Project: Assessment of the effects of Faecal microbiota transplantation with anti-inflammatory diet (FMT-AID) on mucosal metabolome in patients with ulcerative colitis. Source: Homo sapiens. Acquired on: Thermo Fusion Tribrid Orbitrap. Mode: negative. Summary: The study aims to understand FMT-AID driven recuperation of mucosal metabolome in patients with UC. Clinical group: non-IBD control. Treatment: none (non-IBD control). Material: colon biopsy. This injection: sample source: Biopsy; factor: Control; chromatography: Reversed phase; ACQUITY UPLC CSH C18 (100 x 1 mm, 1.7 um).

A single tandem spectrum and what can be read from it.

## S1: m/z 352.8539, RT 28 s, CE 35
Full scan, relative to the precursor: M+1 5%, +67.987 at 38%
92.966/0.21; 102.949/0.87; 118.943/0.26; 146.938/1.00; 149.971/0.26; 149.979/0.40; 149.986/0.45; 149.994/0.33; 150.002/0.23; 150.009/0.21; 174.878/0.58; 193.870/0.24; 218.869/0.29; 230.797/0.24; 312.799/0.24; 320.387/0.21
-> Likely inorganic or metal-containing ion.
